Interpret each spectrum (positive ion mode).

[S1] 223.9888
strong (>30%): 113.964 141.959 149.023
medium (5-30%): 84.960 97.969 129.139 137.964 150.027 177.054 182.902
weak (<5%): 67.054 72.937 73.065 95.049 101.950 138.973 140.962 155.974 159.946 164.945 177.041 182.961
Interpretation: Reads as inorganic or metal-containing ion. It comes off at 1.0 min.

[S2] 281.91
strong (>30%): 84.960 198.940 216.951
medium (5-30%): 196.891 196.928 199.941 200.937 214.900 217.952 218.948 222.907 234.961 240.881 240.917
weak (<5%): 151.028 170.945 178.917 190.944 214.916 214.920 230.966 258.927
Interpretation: Reads as inorganic or metal-containing ion. It comes off at 1.0 min.

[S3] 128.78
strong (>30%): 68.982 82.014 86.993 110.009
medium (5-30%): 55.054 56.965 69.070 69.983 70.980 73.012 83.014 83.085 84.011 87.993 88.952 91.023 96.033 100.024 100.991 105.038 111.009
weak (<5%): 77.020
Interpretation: No confident formula. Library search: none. It comes off at 1.0 min.

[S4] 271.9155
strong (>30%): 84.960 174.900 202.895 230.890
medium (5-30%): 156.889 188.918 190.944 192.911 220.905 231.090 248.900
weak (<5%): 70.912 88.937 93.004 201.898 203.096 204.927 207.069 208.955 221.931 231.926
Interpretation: Reads as inorganic or metal-containing ion. It comes off at 1.0 min.

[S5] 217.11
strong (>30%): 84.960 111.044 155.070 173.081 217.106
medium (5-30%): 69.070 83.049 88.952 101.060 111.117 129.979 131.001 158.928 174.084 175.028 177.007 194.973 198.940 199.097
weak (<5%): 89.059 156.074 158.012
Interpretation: By mass alone: 111.117 C8H15+, 69.070 C5H9+. No confident formula. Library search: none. It comes off at 1.0 min.

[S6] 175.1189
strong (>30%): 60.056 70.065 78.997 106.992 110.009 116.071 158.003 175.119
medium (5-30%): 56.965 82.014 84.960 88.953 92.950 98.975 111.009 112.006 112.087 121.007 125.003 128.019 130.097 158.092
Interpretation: By mass alone: 116.071 C5H10NO2+, 70.065 C4H8N+. Possible markers: 70.065 (proline immonium). No confident formula. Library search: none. It comes off at 1.0 min.

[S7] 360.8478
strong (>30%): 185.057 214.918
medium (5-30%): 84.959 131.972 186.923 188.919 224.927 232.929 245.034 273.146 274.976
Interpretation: Reads as inorganic or metal-containing ion. This scan alone may not settle the call. It comes off at 1.0 min.

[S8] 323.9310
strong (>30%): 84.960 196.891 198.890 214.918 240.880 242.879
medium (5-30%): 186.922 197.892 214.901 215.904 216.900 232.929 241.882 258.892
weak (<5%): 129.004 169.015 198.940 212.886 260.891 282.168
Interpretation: Reads as inorganic or metal-containing ion. It comes off at 1.0 min.

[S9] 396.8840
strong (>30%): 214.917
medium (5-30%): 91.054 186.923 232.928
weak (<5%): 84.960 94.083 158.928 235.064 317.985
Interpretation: Reads as inorganic or metal-containing ion. It comes off at 1.0 min.

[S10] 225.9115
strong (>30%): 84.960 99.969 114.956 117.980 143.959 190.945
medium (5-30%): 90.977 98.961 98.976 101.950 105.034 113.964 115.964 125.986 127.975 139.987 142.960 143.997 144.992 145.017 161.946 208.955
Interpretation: Reads as inorganic or metal-containing ion. It comes off at 1.0 min.

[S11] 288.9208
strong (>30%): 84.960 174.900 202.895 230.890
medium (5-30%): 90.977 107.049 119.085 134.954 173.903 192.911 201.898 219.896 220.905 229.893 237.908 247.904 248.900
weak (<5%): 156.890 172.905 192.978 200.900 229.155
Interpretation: Reads as inorganic or metal-containing ion. It comes off at 1.0 min.

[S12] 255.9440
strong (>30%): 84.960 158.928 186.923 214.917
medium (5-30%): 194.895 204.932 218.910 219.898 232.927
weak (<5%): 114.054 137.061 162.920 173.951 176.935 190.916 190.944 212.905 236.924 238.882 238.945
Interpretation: Reads as inorganic or metal-containing ion. It comes off at 1.0 min.

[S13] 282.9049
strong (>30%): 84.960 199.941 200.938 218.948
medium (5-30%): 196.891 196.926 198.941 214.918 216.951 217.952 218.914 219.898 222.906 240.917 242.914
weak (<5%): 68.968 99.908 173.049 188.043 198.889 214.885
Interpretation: Reads as inorganic or metal-containing ion. It comes off at 1.1 min.

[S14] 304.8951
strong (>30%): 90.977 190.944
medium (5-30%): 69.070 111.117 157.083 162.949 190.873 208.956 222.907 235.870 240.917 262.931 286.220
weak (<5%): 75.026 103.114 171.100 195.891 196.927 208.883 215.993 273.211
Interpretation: Reads as inorganic or metal-containing ion. It comes off at 1.1 min.

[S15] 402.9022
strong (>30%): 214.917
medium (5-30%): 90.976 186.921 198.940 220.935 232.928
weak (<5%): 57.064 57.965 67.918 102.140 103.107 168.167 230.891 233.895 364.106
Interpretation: Reads as inorganic or metal-containing ion. It comes off at 1.1 min.

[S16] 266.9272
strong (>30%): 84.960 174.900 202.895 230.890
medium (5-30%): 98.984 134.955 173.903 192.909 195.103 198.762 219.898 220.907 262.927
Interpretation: Reads as inorganic or metal-containing ion. It comes off at 1.1 min.

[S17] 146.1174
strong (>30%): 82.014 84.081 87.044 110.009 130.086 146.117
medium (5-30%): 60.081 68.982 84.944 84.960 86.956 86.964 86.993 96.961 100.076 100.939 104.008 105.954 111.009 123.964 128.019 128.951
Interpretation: By mass alone: 87.044 C4H7O2+, 84.081 C5H10N+, 60.081 C3H10N+. Possible markers: 84.081 (lysine or pipecolate immonium). No confident formula. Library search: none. It comes off at 1.1 min.

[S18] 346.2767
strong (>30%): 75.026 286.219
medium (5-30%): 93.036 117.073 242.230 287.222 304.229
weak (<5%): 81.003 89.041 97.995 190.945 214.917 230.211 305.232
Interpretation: No confident formula. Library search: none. It comes off at 1.1 min.

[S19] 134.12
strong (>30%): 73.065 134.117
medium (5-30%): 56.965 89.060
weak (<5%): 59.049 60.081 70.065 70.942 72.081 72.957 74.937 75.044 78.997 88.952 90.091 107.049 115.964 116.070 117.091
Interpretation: No confident formula. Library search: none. It comes off at 1.1 min.

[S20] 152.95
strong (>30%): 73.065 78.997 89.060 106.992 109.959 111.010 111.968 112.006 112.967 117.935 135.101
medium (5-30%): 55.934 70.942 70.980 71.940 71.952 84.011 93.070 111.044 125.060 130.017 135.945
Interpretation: No confident formula. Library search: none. It comes off at 1.1 min.

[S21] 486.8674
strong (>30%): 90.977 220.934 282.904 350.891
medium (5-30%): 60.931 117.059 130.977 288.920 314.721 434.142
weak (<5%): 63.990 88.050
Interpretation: Reads as inorganic or metal-containing ion. It comes off at 1.1 min.

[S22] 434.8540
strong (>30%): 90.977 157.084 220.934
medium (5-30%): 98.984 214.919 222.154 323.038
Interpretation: Reads as inorganic or metal-containing ion. This scan alone may not settle the call. It comes off at 1.1 min.

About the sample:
Listed for the study as a whole: Bacteria, Fungi
Instrument: Q Exactive Plus
Extract: ethanol swab extract
Material: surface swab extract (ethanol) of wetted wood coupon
Method: reverse phase LC-MS/MS, Q Exactive Plus
Study: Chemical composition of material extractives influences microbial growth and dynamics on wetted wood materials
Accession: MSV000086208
